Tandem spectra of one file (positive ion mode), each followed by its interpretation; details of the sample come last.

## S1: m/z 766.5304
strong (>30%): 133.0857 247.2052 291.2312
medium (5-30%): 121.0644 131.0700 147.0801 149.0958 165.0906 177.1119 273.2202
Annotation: [M+NH4]+ of C39H72O13; a weak lead is CCCCCCCCCc1ccc(OCCOCCOCCOCCOCCOCCOCCOCCOCCOCCOCCOCCO)cc1 or something close to it. Class: Phenol ethers. RT = 390 s.
Peak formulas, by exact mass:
121.0644: C8H9O+
131.0700: C6H11O3+
133.0857: C6H13O3+
147.0801: C10H11O+
149.0958: C10H13O+
165.0906: C10H13O2+
177.1119: C8H17O4+
247.2052: C17H27O+
273.2202: C19H29O+
291.2312: C19H31O2+
Candidates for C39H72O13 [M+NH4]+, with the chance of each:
CCCCCCCCCc1ccc(OCCOCCOCCOCCOCCOCCOCCOCCOCCOCCOCCOCCO)cc1, p=36%
CCC(C)CCC(CC)c1ccc(OCCOCCOCCOCCOCCOCCOCCOCCOCCOCCOCCOCCO)cc1, p=4%
CCCCCCC(C)(C)c1ccc(OCCOCCOCCOCCOCCOCCOCCOCCOCCOCCOCCOCCO)cc1, p=3%
none of these, p=57%

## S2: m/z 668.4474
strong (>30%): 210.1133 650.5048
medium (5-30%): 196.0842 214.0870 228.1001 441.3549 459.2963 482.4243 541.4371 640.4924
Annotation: Ion formula C35H62N3O9+; adduct and structure open. This scan alone may not settle the call. RT = 402 s

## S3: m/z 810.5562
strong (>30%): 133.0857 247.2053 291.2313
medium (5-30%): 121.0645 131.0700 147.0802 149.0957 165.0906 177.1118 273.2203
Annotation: [M+NH4]+ of C41H76O14; a weak lead is CCCCCCCCCc1ccc(OCCOCCOCCOCCOCCOCCOCCOCCOCCOCCOCCOCCOCCO)cc1 or something close to it. Class: Phenol ethers. RT = 387 s.
Peak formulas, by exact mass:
121.0645: C8H9O+
131.0700: C6H11O3+
133.0857: C6H13O3+
147.0802: C10H11O+
149.0957: C10H13O+
165.0906: C10H13O2+
177.1118: C8H17O4+
247.2053: C17H27O+
273.2203: C19H29O+
291.2313: C19H31O2+
Candidates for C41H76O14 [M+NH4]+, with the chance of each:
CCCCCCCCCc1ccc(OCCOCCOCCOCCOCCOCCOCCOCCOCCOCCOCCOCCOCCO)cc1, p=38%
CCC(C)CCC(CC)c1ccc(OCCOCCOCCOCCOCCOCCOCCOCCOCCOCCOCCOCCOCCO)cc1, p=6%
CCCCCCC(C)(C)c1ccc(OCCOCCOCCOCCOCCOCCOCCOCCOCCOCCOCCOCCOCCO)cc1, p=5%
CCCCCC(C)(CC)c1ccc(OCCOCCOCCOCCOCCOCCOCCOCCOCCOCCOCCOCCOCCO)cc1, p=4%
none of these, p=47%

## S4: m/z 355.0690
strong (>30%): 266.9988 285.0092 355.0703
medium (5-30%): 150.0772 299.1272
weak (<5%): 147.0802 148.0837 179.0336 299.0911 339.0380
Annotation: Likely siloxane background ion. RT = 393 s

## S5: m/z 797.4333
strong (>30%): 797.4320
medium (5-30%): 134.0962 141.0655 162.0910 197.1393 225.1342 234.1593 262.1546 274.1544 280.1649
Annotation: Small ions: 141.0655 C6H9N2O2+, 134.0962 C9H12N+. No formula scored well. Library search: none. RT = 364 s

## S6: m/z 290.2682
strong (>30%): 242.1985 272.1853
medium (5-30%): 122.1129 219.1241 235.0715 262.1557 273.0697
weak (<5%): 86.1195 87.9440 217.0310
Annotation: Ion formula probably C16H36NO3+. Much of the strong signal is not assigned to this ion. RT = 375 s

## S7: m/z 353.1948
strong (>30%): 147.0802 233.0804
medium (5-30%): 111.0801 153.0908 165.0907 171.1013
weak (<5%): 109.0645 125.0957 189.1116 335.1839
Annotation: Ion C19H29O6+, likely [M+H]+ of C19H28O6; structure open. RT = 362 s

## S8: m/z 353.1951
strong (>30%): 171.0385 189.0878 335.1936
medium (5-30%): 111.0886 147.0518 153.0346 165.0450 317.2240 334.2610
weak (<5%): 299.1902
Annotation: Ion formula C19H29O6+; adduct and structure open. This scan alone may not settle the call. Much of the strong signal is not assigned to this ion. RT = 390 s

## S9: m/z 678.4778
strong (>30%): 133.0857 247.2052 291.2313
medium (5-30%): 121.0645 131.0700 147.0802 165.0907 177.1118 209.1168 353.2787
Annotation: [M+NH4]+ of C35H64O11; a weak lead is CCCCCCCCCc1ccc(OCCOCCOCCOCCOCCOCCOCCOCCOCCOCCO)cc1 or something close to it. Class: Phenol ethers. RT = 388 s.
Peak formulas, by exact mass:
121.0645: C8H9O+
131.0700: C6H11O3+
133.0857: C6H13O3+
147.0802: C10H11O+
165.0907: C10H13O2+
177.1118: C8H17O4+
209.1168: C12H17O3+
247.2052: C17H27O+
291.2313: C19H31O2+
Candidates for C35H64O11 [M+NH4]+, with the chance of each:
CCCCCCCCCc1ccc(OCCOCCOCCOCCOCCOCCOCCOCCOCCOCCO)cc1, p=34%
CC(C)CC(C)CC(C)c1ccc(OCCOCCOCCOCCOCCOCCOCCOCCOCCOCCO)cc1, p=6%
CCC(C)CCC(CC)c1ccc(OCCOCCOCCOCCOCCOCCOCCOCCOCCOCCO)cc1, p=6%
CCCCCCC(C)(C)c1ccc(OCCOCCOCCOCCOCCOCCOCCOCCOCCOCCO)cc1, p=4%
CC(C)CCCCCCc1ccc(OCCOCCOCCOCCOCCOCCOCCOCCOCCOCCO)cc1, p=3%
none of these, p=47%

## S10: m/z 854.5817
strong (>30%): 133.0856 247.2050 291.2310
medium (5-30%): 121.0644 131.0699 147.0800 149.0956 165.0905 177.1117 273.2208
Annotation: [M+NH4]+ of C43H80O15; a weak lead is CCCCCCCCCc1ccc(OCCOCCOCCOCCOCCOCCOCCOCCOCCOCCOCCOCCOCCOCCO)cc1 or something close to it. Class: Phenol ethers. RT = 375 s.
Peak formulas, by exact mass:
121.0644: C8H9O+
131.0699: C6H11O3+
133.0856: C6H13O3+
147.0800: C10H11O+
149.0956: C10H13O+
165.0905: C10H13O2+
177.1117: C8H17O4+
247.2050: C17H27O+
273.2208: C19H29O+
291.2310: C19H31O2+
Candidates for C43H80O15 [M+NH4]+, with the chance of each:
CCCCCCCCCc1ccc(OCCOCCOCCOCCOCCOCCOCCOCCOCCOCCOCCOCCOCCOCCO)cc1, p=23%
CCC(C)CCC(CC)c1ccc(OCCOCCOCCOCCOCCOCCOCCOCCOCCOCCOCCOCCOCCOCCO)cc1, p=4%
CCCCCCC(C)(C)c1ccc(OCCOCCOCCOCCOCCOCCOCCOCCOCCOCCOCCOCCOCCOCCO)cc1, p=3%
none of these, p=70%

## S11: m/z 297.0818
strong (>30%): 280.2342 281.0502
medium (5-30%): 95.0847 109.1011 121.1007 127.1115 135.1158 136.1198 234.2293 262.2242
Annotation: Small ions: 95.0847 C7H11+. No formula scored well. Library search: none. RT = 394 s

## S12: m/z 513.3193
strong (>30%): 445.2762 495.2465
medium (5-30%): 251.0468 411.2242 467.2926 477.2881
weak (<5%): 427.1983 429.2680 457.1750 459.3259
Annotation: Ion formula C31H45O6+; adduct and structure open. This scan alone may not settle the call. Much of the strong signal is not assigned to this ion. RT = 389 s

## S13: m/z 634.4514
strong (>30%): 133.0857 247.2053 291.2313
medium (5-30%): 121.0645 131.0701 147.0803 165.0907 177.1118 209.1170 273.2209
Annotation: [M+NH4]+ of C33H60O10; best candidate, uncertain: Nonoxynol-9, CCCCCCCCCc1ccc(OCCOCCOCCOCCOCCOCCOCCOCCOCCO)cc1. Class: Phenol ethers. RT = 403 s.
Peak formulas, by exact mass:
121.0645: C8H9O+
131.0701: C6H11O3+
133.0857: C6H13O3+
147.0803: C10H11O+
165.0907: C10H13O2+
177.1118: C8H17O4+
209.1170: C12H17O3+
247.2053: C17H27O+
273.2209: C19H29O+
291.2313: C19H31O2+
Candidates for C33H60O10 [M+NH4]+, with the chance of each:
Nonoxynol-9, CCCCCCCCCc1ccc(OCCOCCOCCOCCOCCOCCOCCOCCOCCO)cc1, p=52%
CCC(C)CCC(CC)c1ccc(OCCOCCOCCOCCOCCOCCOCCOCCOCCO)cc1, p=7%
CCC(C)CC(C)(CC)c1ccc(OCCOCCOCCOCCOCCOCCOCCOCCOCCO)cc1, p=6%
CCCCCCC(C)(C)c1ccc(OCCOCCOCCOCCOCCOCCOCCOCCOCCO)cc1, p=5%
none of these, p=30%

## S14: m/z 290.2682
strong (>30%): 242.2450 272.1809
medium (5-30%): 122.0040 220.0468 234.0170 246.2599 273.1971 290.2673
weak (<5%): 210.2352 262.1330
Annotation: Ion formula C16H36NO3+; adduct and structure open. This scan alone may not settle the call. Much of the strong signal is not assigned to this ion. RT = 385 s

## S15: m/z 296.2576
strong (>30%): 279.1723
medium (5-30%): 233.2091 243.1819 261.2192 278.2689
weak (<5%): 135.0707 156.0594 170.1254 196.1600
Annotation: Ion formula probably C18H34NO2+. Much of the strong signal is not assigned to this ion. RT = 385 s

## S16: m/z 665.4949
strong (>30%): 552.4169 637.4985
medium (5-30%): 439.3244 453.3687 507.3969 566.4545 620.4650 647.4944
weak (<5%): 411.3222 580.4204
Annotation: Ion formula probably C35H65N6O6+. RT = 404 s

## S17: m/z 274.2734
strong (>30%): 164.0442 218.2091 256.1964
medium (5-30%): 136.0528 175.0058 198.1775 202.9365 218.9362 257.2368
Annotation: Ion formula probably C16H36NO2+. Much of the strong signal is not assigned to this ion. RT = 392 s

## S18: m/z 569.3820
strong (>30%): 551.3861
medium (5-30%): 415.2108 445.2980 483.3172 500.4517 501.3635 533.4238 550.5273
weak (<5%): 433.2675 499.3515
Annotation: Ion formula C35H53O6+; adduct and structure open. This scan alone may not settle the call. Much of the strong signal is not assigned to this ion. RT = 400 s

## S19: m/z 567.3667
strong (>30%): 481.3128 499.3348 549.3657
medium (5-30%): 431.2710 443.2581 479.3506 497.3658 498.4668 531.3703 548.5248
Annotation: Ion formula C35H51O6+; adduct and structure open. This scan alone may not settle the call. Much of the strong signal is not assigned to this ion. RT = 397 s

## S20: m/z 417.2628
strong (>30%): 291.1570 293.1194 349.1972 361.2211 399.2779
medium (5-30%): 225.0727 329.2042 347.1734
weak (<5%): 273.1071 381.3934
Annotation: Ion formula C25H37O5+; adduct and structure open. This scan alone may not settle the call. Much of the strong signal is not assigned to this ion. RT = 379 s

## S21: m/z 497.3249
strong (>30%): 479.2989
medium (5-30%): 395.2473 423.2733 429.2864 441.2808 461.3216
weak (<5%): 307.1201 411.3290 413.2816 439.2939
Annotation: Ion formula C31H45O5+; adduct and structure open. This scan alone may not settle the call. Much of the strong signal is not assigned to this ion. RT = 366 s

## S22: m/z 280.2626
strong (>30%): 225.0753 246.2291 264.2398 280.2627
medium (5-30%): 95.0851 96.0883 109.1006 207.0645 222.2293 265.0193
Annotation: Ion formula C18H34NO+; adduct and structure open. This scan alone may not settle the call. Much of the strong signal is not assigned to this ion. RT = 373 s

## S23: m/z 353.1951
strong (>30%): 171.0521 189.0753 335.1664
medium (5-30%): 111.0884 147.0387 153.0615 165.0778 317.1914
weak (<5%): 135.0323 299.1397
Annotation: Ion formula C19H29O6+; adduct and structure open. This scan alone may not settle the call. Much of the strong signal is not assigned to this ion. RT = 381 s

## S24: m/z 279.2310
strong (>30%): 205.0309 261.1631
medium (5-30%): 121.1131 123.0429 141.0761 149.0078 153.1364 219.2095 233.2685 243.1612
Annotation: Ion formula C18H31O2+; adduct and structure open. This scan alone may not settle the call. Much of the strong signal is not assigned to this ion. RT = 368 s

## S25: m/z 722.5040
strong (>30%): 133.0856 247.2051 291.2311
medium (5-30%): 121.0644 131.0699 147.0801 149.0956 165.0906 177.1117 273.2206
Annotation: [M+NH4]+ of C37H68O12; a weak lead is CCCCCCCCCc1ccc(OCCOCCOCCOCCOCCOCCOCCOCCOCCOCCOCCO)cc1 or something close to it. Class: Phenol ethers. RT = 393 s.
Peak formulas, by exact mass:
121.0644: C8H9O+
131.0699: C6H11O3+
133.0856: C6H13O3+
147.0801: C10H11O+
149.0956: C10H13O+
165.0906: C10H13O2+
177.1117: C8H17O4+
247.2051: C17H27O+
273.2206: C19H29O+
291.2311: C19H31O2+
Candidates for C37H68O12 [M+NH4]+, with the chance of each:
CCCCCCCCCc1ccc(OCCOCCOCCOCCOCCOCCOCCOCCOCCOCCOCCO)cc1, p=39%
CCCCCCC(C)(C)c1ccc(OCCOCCOCCOCCOCCOCCOCCOCCOCCOCCOCCO)cc1, p=5%
CCC(C)CCC(CC)c1ccc(OCCOCCOCCOCCOCCOCCOCCOCCOCCOCCOCCO)cc1, p=5%
CCCCCC(C)(CC)c1ccc(OCCOCCOCCOCCOCCOCCOCCOCCOCCOCCOCCO)cc1, p=4%
none of these, p=47%

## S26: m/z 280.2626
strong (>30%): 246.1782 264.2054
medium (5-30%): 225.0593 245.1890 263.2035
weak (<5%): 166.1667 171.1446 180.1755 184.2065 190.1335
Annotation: Ion formula C18H34NO+; adduct and structure open. This scan alone may not settle the call. Much of the strong signal is not assigned to this ion. RT = 373 s

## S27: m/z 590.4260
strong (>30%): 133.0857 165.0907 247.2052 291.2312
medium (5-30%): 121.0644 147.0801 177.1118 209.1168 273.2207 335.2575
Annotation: [M+NH4]+ of C31H56O9; a weak lead is CCCCCCCCCc1ccc(OCCOCCOCCOCCOCCOCCOCCOCCO)cc1 or something close to it. RT = 400 s.
Peak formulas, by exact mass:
121.0644: C8H9O+
147.0801: C10H11O+
165.0907: C10H13O2+
209.1168: C12H17O3+
247.2052: C17H27O+
273.2207: C19H29O+
291.2312: C19H31O2+
Candidates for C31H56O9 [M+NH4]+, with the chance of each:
CCCCCCCCCc1ccc(OCCOCCOCCOCCOCCOCCOCCOCCO)cc1, p=32%
CCCCCCC(C)(C)c1ccc(OCCOCCOCCOCCOCCOCCOCCOCCO)cc1, p=6%
CCC(C)CCC(CC)c1ccc(OCCOCCOCCOCCOCCOCCOCCOCCO)cc1, p=4%
CCCCC(CCCC)c1ccc(OCCOCCOCCOCCOCCOCCOCCOCCO)cc1, p=4%
CCCCCC(C)(CC)c1ccc(OCCOCCOCCOCCOCCOCCOCCOCCO)cc1, p=3%
none of these, p=51%

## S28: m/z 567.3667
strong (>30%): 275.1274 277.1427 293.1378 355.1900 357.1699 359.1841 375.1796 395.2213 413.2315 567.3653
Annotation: Ion C35H51O6+, likely [M+H]+ of C35H50O6; structure open. RT = 396 s.
Peak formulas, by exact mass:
275.1274: C16H19O4+
277.1427: C16H21O4+
293.1378: C16H21O5+
355.1900: C22H27O4+
357.1699: C21H25O5+
359.1841: C21H27O5+
375.1796: C21H27O6+
395.2213: C25H31O4+
413.2315: C25H33O5+
567.3653: C35H51O6+ (precursor)

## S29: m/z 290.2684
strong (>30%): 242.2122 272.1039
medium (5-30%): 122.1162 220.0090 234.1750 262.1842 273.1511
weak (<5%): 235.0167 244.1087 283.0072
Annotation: Ion formula probably C16H36NO3+. Much of the strong signal is not assigned to this ion. RT = 394 s

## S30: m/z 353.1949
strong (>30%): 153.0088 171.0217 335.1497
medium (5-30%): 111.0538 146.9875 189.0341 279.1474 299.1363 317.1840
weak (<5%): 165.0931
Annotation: Ion formula C19H29O6+; adduct and structure open. This scan alone may not settle the call. Much of the strong signal is not assigned to this ion. RT = 372 s

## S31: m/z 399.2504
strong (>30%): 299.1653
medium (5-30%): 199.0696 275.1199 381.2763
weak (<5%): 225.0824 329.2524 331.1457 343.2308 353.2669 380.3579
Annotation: Ion formula probably C18H40O7P+. This scan alone may not settle the call. Much of the strong signal is not assigned to this ion. RT = 366 s

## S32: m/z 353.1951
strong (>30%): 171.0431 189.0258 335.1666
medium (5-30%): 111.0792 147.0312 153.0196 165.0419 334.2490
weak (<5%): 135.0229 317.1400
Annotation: Ion formula C19H29O6+; adduct and structure open. This scan alone may not settle the call. Much of the strong signal is not assigned to this ion. RT = 400 s

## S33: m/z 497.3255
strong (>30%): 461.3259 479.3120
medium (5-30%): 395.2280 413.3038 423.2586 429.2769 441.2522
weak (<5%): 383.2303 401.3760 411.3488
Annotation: Ion formula C31H45O5+; adduct and structure open. This scan alone may not settle the call. RT = 378 s

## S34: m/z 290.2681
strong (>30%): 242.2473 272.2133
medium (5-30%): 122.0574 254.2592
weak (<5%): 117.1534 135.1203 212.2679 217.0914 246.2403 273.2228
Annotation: Ion formula probably C16H36NO3+. RT = 366 s.
Peak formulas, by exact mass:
242.2473: C15H32NO+ (CH4O2 lost)

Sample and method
Source given for the study: soil microbial community
Instrument: LTQ Orbitrap Velos Pro
This injection: treatment: dry soil, no rewetting; material: arid grassland soil; method: LC-MS/MS positive mode, reversed-phase lipidomics; time: 0 min after wet-up
Study: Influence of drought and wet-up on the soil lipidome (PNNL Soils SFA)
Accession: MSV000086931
